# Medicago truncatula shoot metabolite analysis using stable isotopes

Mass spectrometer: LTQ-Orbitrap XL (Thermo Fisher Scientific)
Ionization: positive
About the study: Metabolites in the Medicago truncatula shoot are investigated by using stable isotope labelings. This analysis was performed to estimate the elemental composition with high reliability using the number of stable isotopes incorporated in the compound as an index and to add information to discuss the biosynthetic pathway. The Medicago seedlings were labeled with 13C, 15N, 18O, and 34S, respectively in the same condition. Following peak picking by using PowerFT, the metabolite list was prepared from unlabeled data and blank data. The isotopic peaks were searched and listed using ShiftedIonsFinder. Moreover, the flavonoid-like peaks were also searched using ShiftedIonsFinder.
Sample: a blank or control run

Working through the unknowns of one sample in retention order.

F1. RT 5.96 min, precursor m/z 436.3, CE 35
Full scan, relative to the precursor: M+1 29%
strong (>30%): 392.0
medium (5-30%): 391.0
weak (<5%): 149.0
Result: Ion formula probably C26H46NO4+. This spectrum alone may not be enough to confirm it.

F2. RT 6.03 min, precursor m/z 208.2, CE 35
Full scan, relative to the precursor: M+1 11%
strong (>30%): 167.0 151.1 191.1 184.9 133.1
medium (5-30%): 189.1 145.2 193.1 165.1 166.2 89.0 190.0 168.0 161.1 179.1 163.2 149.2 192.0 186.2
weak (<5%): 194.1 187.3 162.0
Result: Ion formula probably C10H26NO3+. This spectrum alone may not be enough to confirm it.

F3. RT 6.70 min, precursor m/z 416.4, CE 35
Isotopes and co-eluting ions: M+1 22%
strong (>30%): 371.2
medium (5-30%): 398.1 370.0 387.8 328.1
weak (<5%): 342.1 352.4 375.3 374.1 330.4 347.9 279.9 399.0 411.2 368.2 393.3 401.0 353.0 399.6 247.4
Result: Ion formula probably C24H50NO4+. This spectrum alone may not be enough to confirm it.
